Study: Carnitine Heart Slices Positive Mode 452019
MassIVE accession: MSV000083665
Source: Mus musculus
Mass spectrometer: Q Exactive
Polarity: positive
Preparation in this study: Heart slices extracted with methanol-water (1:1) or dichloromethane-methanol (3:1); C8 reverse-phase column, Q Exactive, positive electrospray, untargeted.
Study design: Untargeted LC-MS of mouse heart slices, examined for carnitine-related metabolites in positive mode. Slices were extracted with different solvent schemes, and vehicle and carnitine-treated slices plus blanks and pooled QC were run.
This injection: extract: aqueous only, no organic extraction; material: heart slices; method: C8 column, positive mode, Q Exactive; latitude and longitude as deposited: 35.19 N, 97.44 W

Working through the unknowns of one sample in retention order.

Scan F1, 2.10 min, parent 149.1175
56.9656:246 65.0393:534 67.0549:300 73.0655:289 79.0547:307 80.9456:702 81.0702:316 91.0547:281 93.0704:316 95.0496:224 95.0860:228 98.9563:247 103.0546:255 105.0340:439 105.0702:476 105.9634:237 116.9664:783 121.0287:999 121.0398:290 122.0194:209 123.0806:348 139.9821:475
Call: Tentative composition C7H17O3+. The call may need more than this one scan.

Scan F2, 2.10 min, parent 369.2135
56.0502:73[C3H6N+] 70.0658:699[C4H8N+] 72.0814:89[C4H10N+] 74.0606:882[C3H8NO+] 84.0449:168[C4H6NO+] 84.0813:173[C5H10N+] 86.0969:999[C5H12N+] 93.0703:71[C7H9+] 98.0604:197[C5H8NO+] 110.0716:85[C5H8N3+] 126.0550:95[C6H8NO2+] 127.0866:64[C6H11N2O+] 129.1022:64[C6H13N2O+] 143.1180:69[C7H15N2O+] 151.0865:138[C8H11N2O+] 155.0814:113[C7H11N2O2+] 171.1127:233[C8H15N2O2+] 199.1078:242[C9H15N2O3+] 238.1187:106[C11H16N3O3+] 256.1290:483[C11H18N3O4+] 268.1651:110[C13H22N3O3+] 369.2127:703[C17H29N4O5+ (precursor)]
Call: Tentative composition C17H29N4O5+.

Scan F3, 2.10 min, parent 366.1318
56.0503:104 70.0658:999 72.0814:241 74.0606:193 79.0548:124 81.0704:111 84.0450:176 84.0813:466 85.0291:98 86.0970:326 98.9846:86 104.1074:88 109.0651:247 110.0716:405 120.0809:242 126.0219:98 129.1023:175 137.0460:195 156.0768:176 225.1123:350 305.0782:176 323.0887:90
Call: Small ions: 156.0768 C6H10N3O2+, 120.0809 C8H10N+, 110.0716 C5H8N3+, 109.0651 C7H9O+, 104.1074 C5H14NO+, 86.0970 C5H12N+, 85.0291 C4H5O2+, 84.0813 C5H10N+, 84.0450 C4H6NO+, 81.0704 C6H9+, 79.0548 C6H7+, 74.0606 C3H8NO+, 72.0814 C4H10N+, 70.0658 C4H8N+, 56.0503 C3H6N+. Often a marker: 120.0809 (phenylalanine immonium), 110.0716 (histidine immonium), 84.0813 (lysine or pipecolate immonium); isomers are possible. Candidate ion formulas, none certain: C13H24N3O7S+, score 0.08.

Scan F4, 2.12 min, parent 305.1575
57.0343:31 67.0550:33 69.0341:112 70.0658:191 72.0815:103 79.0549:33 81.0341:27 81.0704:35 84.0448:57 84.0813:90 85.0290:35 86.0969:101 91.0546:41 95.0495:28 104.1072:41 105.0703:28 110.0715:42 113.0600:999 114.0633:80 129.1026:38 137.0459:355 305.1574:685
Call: Small ions: 113.0600 C6H9O2+, 86.0969 C5H12N+, 84.0813 C5H10N+, 84.0448 C4H6NO+, 72.0815 C4H10N+, 70.0658 C4H8N+, 69.0341 C4H5O+. Often a marker: 70.0658 (proline immonium); isomers are possible.

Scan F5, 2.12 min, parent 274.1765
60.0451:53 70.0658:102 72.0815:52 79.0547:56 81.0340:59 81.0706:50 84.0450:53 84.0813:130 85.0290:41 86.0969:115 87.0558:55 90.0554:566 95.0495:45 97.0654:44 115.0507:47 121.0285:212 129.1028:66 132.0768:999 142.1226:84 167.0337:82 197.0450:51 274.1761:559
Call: Candidate ion formulas, none certain: C12H24N3O4+, score 0.67. The first would be C12H23N3O4 as [M+H]+. Under C12H24N3O4+: fragment formulas: 142.1226 C8H16NO+, 132.0768 C4H10N3O2+, 129.1028 C6H13N2O+, 121.0285 C7H5O2+, 115.0507 C4H7N2O2+, 97.0654 C6H9O+, 95.0495 C6H7O+, 90.0554 C3H8NO2+, 87.0558 C3H7N2O+, 86.0969 C5H12N+, 85.0290 C4H5O2+, 84.0813 C5H10N+, 84.0450 C4H6NO+, 81.0706 C6H9+, 81.0340 C5H5O+, 79.0547 C6H7+, 72.0815 C4H10N+, 70.0658 C4H8N+, 60.0451 C2H6NO+.

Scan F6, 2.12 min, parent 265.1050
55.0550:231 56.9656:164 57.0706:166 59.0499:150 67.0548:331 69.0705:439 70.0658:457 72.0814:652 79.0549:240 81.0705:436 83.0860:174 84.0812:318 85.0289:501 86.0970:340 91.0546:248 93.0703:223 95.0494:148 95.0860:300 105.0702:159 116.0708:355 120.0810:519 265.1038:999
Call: Small ions: 120.0810 C8H10N+, 116.0708 C5H10NO2+, 105.0702 C8H9+, 95.0860 C7H11+, 95.0494 C6H7O+, 93.0703 C7H9+, 91.0546 C7H7+, 86.0970 C5H12N+, 85.0289 C4H5O2+, 84.0812 C5H10N+, 83.0860 C6H11+, 81.0705 C6H9+, 79.0549 C6H7+, 72.0814 C4H10N+, 70.0658 C4H8N+, 69.0705 C5H9+, 67.0548 C5H7+, 59.0499 C3H7O+, 57.0706 C4H9+, 55.0550 C4H7+. Often a marker: 120.0810 (phenylalanine immonium), 91.0546 (benzyl or tropylium), 86.0970 (leucine or isoleucine immonium); isomers are possible.

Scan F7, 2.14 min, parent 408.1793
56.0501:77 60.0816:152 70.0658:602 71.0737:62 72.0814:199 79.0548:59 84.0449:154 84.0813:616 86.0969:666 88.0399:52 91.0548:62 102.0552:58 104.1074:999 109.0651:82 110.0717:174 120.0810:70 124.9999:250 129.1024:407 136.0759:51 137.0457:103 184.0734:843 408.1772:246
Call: Small ions: 120.0810 C8H10N+, 110.0717 C5H8N3+, 109.0651 C7H9O+, 104.1074 C5H14NO+, 102.0552 C4H8NO2+, 91.0548 C7H7+, 88.0399 C3H6NO2+, 86.0969 C5H12N+, 84.0813 C5H10N+, 84.0449 C4H6NO+, 79.0548 C6H7+, 72.0814 C4H10N+, 70.0658 C4H8N+, 60.0816 C3H10N+, 56.0501 C3H6N+. Often a marker: 110.0717 (histidine immonium), 104.1074 (choline), 84.0813 (lysine or pipecolate immonium); isomers are possible.

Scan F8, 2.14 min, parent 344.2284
56.0503:77 67.0550:75[C5H7+] 70.0657:674 72.0814:359 79.0550:73[C6H7+] 81.0341:69[C5H5O+] 84.0449:175 84.0813:407 86.0969:579 89.0602:999[C4H9O2+] 104.1073:85 110.0714:149 116.0708:77 120.0810:112 129.1025:140 132.0770:75 133.0859:589[C6H13O3+] 137.0460:148 177.1123:174[C8H17O4+] 184.0737:74 327.2008:506[C14H31O8+] 328.2066:111
Call: Composition C14H34NO8+; not identified further. A better scan would help confirm this.
